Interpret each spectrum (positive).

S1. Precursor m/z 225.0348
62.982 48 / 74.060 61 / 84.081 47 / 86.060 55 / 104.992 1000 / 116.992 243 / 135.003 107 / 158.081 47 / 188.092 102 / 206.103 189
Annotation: Tentative formulas, best first: C5H9N2O8+ (52% of fragment height). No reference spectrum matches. RT 17 s.

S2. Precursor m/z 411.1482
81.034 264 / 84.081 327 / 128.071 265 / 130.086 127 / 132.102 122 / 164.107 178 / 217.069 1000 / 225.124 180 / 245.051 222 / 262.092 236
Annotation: Fragments with one fitting formula: 84.081 C5H10N+. Commonly read as 84.081 (lysine or pipecolate immonium), though other structures fit. Formula: undetermined. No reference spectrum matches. RT 19 s.

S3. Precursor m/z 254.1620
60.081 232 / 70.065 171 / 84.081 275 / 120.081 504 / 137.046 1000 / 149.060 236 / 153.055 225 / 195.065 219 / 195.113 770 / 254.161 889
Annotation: Tentative composition C10H24NO6+. This spectrum alone may not be enough to confirm it. RT 30 s.

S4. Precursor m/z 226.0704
70.066 1000 C4H8N+ (C6H4O5 lost) / 86.097 322 / 101.060 306 C5H9O2+ (C5H3NO3 lost) / 116.071 526 / 120.081 591 C8H10N+ (C2H2O5 lost) / 126.055 649 C6H8NO2+ (C4H4O3 lost) / 168.092 318 / 180.065 485 C9H10NO3+ (CH2O2 lost) / 184.969 311 / 226.072 508 C10H12NO5+ (precursor)
Annotation: C10H12NO5+; most likely C10H11NO5 as [M+H]+. No structure assigned. Likely class: Carboxylic acids and derivatives. RT 62 s.

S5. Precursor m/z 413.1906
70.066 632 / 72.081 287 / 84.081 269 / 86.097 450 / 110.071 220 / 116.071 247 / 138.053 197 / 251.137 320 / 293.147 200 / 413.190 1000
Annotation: Precursor loses C6H10O5 to 251.137. Fragments with one fitting formula: 116.071 C5H10NO2+, 86.097 C5H12N+, 84.081 C5H10N+, 72.081 C4H10N+, 70.066 C4H8N+. Commonly read as 86.097 (leucine or isoleucine immonium), 84.081 (lysine or pipecolate immonium), 70.066 (proline immonium), though other structures fit. Formula: undetermined. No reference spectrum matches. RT 90 s.

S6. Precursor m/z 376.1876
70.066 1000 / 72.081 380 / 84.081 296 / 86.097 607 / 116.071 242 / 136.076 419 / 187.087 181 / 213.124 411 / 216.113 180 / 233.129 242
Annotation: Fragments with one fitting formula: 116.071 C5H10NO2+, 86.097 C5H12N+, 84.081 C5H10N+, 72.081 C4H10N+, 70.066 C4H8N+. Commonly read as 86.097 (leucine or isoleucine immonium), 84.081 (lysine or pipecolate immonium), 70.066 (proline immonium), though other structures fit. Tentative formulas, best first: C19H26N3O5+ (100% of fragment height). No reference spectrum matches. RT 92 s.

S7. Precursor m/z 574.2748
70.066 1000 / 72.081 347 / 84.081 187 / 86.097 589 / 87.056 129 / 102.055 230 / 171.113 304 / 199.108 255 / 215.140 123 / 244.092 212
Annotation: Fragments with one fitting formula: 102.055 C4H8NO2+, 87.056 C3H7N2O+, 86.097 C5H12N+, 84.081 C5H10N+, 72.081 C4H10N+, 70.066 C4H8N+. Commonly read as 86.097 (leucine or isoleucine immonium), 84.081 (lysine or pipecolate immonium), 70.066 (proline immonium), though other structures fit. Formula: undetermined. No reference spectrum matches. RT 94 s.

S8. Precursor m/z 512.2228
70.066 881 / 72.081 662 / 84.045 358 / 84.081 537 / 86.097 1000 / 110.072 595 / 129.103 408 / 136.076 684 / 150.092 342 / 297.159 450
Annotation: Fragments with one fitting formula: 86.097 C5H12N+, 84.081 C5H10N+, 84.045 C4H6NO+, 72.081 C4H10N+, 70.066 C4H8N+. Commonly read as 86.097 (leucine or isoleucine immonium), 84.081 (lysine or pipecolate immonium), 84.045 (glutamate or glutamine fragment), though other structures fit. Formula: undetermined. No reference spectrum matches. RT 100 s.

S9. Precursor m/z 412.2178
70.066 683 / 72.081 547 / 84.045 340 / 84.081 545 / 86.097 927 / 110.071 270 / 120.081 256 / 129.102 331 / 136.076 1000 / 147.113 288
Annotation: Fragments with one fitting formula: 120.081 C8H10N+, 86.097 C5H12N+, 84.081 C5H10N+, 84.045 C4H6NO+, 72.081 C4H10N+, 70.066 C4H8N+. Commonly read as 120.081 (phenylalanine immonium), 86.097 (leucine or isoleucine immonium), 84.081 (lysine or pipecolate immonium), though other structures fit. Formula: undetermined. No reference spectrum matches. RT 111 s.

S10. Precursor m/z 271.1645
70.066 98 C4H8N+ / 72.081 71 C4H10N+ (C9H13NO4 lost) / 84.081 65 C5H10N+ (C8H13NO4 lost) / 86.097 133 C5H12N+ (C8H11NO4 lost) / 110.071 61 / 116.071 58 C5H10NO2+ (C8H13NO2 lost) / 168.102 73 C9H14NO2+ (C4H9NO2 lost) / 179.069 49 / 182.097 179 C13H12N+ (H11NO4 lost) / 271.165 1000 C13H23N2O4+ (precursor)
Annotation: Tentative composition C13H23N2O4+. RT 112 s.

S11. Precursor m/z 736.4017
84.081 299 C5H10N+ / 86.097 795 C5H12N+ / 120.081 483 C8H10N+ / 129.103 350 C6H13N2O+ / 147.113 220 C6H15N2O2+ / 217.098 242 C12H13N2O2+ / 234.124 1000 C12H16N3O2+ / 262.119 361 C13H16N3O3+ / 362.206 180 / 375.204 200
Annotation: C33H54N9O10+; most likely C33H53N9O10 as [M+H]+. No structure assigned. Likely class: Polypeptides. RT 118 s.
Chance of each structure for C33H53N9O10 [M+H]+: CC(C)CC(NC(=O)C(Cc1ccccc1)NC(=O)C(N)CC(N)=O)C(=O)NC(C)C(=O)NCC(=O)NC(CO)C(=O)NC(CCCCN)C(=O)O (in silico) 0.16 | none of these 0.84

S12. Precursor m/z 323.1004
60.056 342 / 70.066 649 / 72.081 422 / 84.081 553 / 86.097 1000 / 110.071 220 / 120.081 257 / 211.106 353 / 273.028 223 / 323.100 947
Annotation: Fragments with one fitting formula: 120.081 C8H10N+, 86.097 C5H12N+, 84.081 C5H10N+, 72.081 C4H10N+, 70.066 C4H8N+. Commonly read as 120.081 (phenylalanine immonium), 86.097 (leucine or isoleucine immonium), 84.081 (lysine or pipecolate immonium), though other structures fit. Tentative formulas, best first: C11H20N2O7P+ (84% of fragment height). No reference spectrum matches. RT 119 s.

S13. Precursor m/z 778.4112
84.081 263 C5H10N+ / 86.097 820 C5H12N+ / 120.081 649 C8H10N+ / 129.103 305 C6H13N2O+ / 130.086 227 C6H12NO2+ / 147.113 325 C6H15N2O2+ / 217.098 205 C12H13N2O2+ / 234.124 1000 C12H16N3O2+ / 262.119 452 C13H16N3O3+ / 333.178 186
Annotation: Tentative composition C35H56N9O11+. RT 122 s.

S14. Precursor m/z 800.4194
70.066 596 C4H8N+ / 72.081 182 C4H10N+ / 84.045 455 C4H6NO+ / 86.097 381 C5H12N+ / 101.071 1000 C4H9N2O+ / 136.076 117 C8H10NO+ / 157.098 160 C7H13N2O2+ / 185.092 103 C8H13N2O3+ / 226.119 233 C10H16N3O3+ / 313.150 139
Annotation: Tentative composition C34H58N9O13+. RT 144 s.

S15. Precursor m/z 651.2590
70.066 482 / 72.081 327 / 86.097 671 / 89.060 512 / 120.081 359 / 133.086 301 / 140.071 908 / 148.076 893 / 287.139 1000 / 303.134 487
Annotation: Fragments with one fitting formula: 120.081 C8H10N+, 89.060 C4H9O2+, 86.097 C5H12N+, 72.081 C4H10N+, 70.066 C4H8N+. Commonly read as 120.081 (phenylalanine immonium), 89.060 (polyethylene glycol unit), 86.097 (leucine or isoleucine immonium), though other structures fit. Formula: undetermined. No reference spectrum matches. RT 157 s.

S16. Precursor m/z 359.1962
72.081 349 C4H10N+ / 86.097 823 C5H12N+ / 130.050 196 C5H8NO3+ / 146.118 255 C7H16NO2+ / 163.076 196 C10H11O2+ (C10H16N2O2 lost) / 185.165 416 C10H21N2O+ (C10H6O3 lost) / 213.160 191 C11H21N2O2+ (C9H6O2 lost) / 324.159 253 C20H22NO3+ (H2O + NH3 lost) / 342.171 1000 C20H24NO4+ (NH3 lost) / 359.194 250 C20H27N2O4+ (precursor)
Annotation: Tentative composition C20H27N2O4+. A better scan would help confirm this. RT 182 s.

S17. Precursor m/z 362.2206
73.029 380 C3H5O2+ / 81.070 358 C6H9+ / 93.070 246 C7H9+ / 99.044 323 C5H7O2+ / 107.086 240 C8H11+ / 135.117 1000 C10H15+ / 175.112 383 C12H15O+ (C5H17NO6 lost) / 195.138 875 C12H19O2+ (C5H13NO5 lost) / 291.195 561 / 309.206 380
Annotation: C17H32NO7+; most likely C17H28O7 as [M+NH4]+. No structure assigned. RT 186 s.

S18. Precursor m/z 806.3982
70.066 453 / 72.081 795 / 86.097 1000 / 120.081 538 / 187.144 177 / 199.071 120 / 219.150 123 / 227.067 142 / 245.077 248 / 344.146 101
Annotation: Fragments with one fitting formula: 120.081 C8H10N+, 86.097 C5H12N+, 72.081 C4H10N+, 70.066 C4H8N+. Commonly read as 120.081 (phenylalanine immonium), 86.097 (leucine or isoleucine immonium), 70.066 (proline immonium), though other structures fit. Formula: undetermined. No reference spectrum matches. RT 188 s.

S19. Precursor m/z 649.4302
70.066 457 C4H8N+ / 72.081 483 C4H10N+ / 86.097 1000 C5H12N+ / 120.081 274 C8H10N+ / 287.139 298 / 303.134 350 / 305.149 344 / 365.195 463 / 550.358 247 / 649.430 631 C31H58N6NaO7+ (precursor)
Annotation: C31H58N6NaO7+; most likely C31H58N6O7 as [M+Na]+. No structure assigned. Likely class: Polypeptides. This ion alone may not settle the call. RT 193 s.

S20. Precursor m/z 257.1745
97.065 273 C6H9O+ (C8H16O3 lost) / 113.060 192 C6H9O2+ (C8H16O2 lost) / 125.060 132 C7H9O2+ (C7H16O2 lost) / 127.112 131 C8H15O+ (C6H10O3 lost) / 167.086 1000 / 168.089 206 / 193.159 921 C13H21O+ (CH2O2 + H2O lost) / 194.163 154 / 221.154 691 C14H21O2+ (2 H2O lost) / 239.165 242 C14H23O3+ (H2O lost)
Annotation: C14H25O4+; most likely C14H24O4 as [M+H]+. No structure assigned. RT 194 s.

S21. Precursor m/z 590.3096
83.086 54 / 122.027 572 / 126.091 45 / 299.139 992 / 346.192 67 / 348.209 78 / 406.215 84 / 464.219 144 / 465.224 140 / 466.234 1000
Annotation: Fragments with one fitting formula: 83.086 C6H11+. Tentative formulas, best first: C28H49NO10P+ (97% of fragment height). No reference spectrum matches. RT 224 s.

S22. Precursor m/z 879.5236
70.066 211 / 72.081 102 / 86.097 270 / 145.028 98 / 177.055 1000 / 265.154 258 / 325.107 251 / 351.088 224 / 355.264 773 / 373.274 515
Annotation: Fragments with one fitting formula: 86.097 C5H12N+, 72.081 C4H10N+, 70.066 C4H8N+. Commonly read as 86.097 (leucine or isoleucine immonium), 70.066 (proline immonium), though other structures fit. Formula: undetermined. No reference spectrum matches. RT 226 s.

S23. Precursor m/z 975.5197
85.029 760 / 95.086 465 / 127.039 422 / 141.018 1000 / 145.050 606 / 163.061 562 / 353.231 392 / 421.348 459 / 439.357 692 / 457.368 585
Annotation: Fragments with one fitting formula: 95.086 C7H11+, 85.029 C4H5O2+. Formula: undetermined. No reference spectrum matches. RT 228 s.

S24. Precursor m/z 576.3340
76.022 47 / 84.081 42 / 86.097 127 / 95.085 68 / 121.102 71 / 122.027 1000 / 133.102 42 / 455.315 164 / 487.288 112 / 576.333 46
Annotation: Fragments with one fitting formula: 121.102 C9H13+, 95.085 C7H11+, 86.097 C5H12N+. Tentative formulas, best first: C32H50NO6S+ (90% of fragment height). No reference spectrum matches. RT 232 s.

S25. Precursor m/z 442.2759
81.070 133 C6H9+ / 84.045 224 C4H6NO+ / 95.086 131 C7H11+ / 102.055 115 C4H8NO2+ / 107.086 118 C8H11+ / 121.101 109 C9H13+ / 130.050 667 C5H8NO3+ / 142.027 1000 / 148.061 360 C5H10NO4+ / 177.055 108 C10H9O3+
Annotation: Tentative composition C21H41NNaO7+. This ion alone may not settle the call. RT 232 s.

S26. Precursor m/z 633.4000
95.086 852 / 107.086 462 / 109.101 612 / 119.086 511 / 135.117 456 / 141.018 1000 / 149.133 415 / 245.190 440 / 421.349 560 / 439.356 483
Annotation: Fragments with one fitting formula: 149.133 C11H17+, 135.117 C10H15+, 119.086 C9H11+, 109.101 C8H13+, 107.086 C8H11+, 95.086 C7H11+. Formula: undetermined. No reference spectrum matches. RT 236 s.

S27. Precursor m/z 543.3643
70.066 1000 C4H8N+ / 140.068 408 / 150.091 419 C9H12NO+ / 151.075 376 C9H11O2+ / 163.075 340 C10H11O2+ / 346.274 303 C22H36NO2+ (C6H15NO6 lost) / 441.314 498 C27H41N2O3+ (CH10O5 lost) / 459.322 882 C27H43N2O4+ (CH8O4 lost) / 489.336 375 C28H45N2O5+ (3 H2O lost) / 525.355 404 C28H49N2O7+ (H2O lost)
Annotation: Tentative composition C28H51N2O8+. RT 244 s.

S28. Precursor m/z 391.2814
57.070 107 C4H9+ / 71.086 147 C5H11+ / 149.024 1000 C8H5O3+ / 167.034 109 C8H7O4+ / 215.180 250 C16H23+ (C8H16O4 lost) / 309.257 107 C23H33+ (CH6O4 lost) / 327.268 434 C23H35O+ (CH2O2 + H2O lost) / 328.271 108 / 355.264 220 C24H35O2+ (2 H2O lost) / 373.275 189 C24H37O3+ (H2O lost)
Annotation: C24H39O4+; most likely C24H38O4 as [M+H]+. No structure assigned. Likely class: Steroids and steroid derivatives. A better scan would help confirm this. RT 268 s.
Chance of each structure for C24H38O4 [M+H]+: 3alpha,12beta-Dihydroxy-5beta-chol-9(11)-en-24-oic Acid, CC(CCC(=O)O)C1CCC2C3CCC4CC(O)CCC4(C)C3=CC(O)C12C 0.11 | 3beta-Hydroxy-11-oxo-5beta-cholan-24-oic Acid, CC(CCC(=O)O)C1CCC2C3CCC4CC(O)CCC4(C)C3C(=O)CC12C 0.04 | CC(CCC(=O)O)C1CCC2C3CCC4CCCCC4(C)C3C(=O)C(O)C12C 0.03 | CC12CCC3C(CCC4CC(OC=O)CCC43C)C1CCC2CCCC(=O)O 0.03 | none of these 0.79

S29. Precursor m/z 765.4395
95.086 528 C7H11+ / 109.101 415 C8H13+ / 141.018 1000 C6H5O4+ / 149.133 381 C11H17+ / 201.164 298 C15H21+ / 219.175 350 C15H23O+ / 245.190 542 C17H25O+ / 421.347 604 C30H45O+ / 439.357 976 C30H47O2+ / 440.360 326
Annotation: [M+H]+ of C41H64O13; a weak lead is CC1(C)CC(=O)C2(C)CCC3(C)C(=CCC4C5(C)CCC(OC6OC(C(=O)O)C(O)C(O)C6OC6OCC(O)C(O)C6O)C(C)(CO)C5CCC43C)C2C1 or something close to it. RT 282 s.

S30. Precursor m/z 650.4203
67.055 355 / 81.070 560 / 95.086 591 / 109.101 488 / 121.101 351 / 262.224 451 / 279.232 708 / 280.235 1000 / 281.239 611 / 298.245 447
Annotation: Fragments with one fitting formula: 121.101 C9H13+, 109.101 C8H13+, 95.086 C7H11+, 81.070 C6H9+, 67.055 C5H7+. Formula: undetermined. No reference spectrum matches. RT 298 s.

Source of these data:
Organism: Mus musculus
MS platform: Q Exactive
Study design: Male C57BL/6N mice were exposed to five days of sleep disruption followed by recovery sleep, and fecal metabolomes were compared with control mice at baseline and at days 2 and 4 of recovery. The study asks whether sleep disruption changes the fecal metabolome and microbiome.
Material: feces
Strain: C57BL/6N
Method: C18 UHPLC, Q Exactive, positive mode
Title: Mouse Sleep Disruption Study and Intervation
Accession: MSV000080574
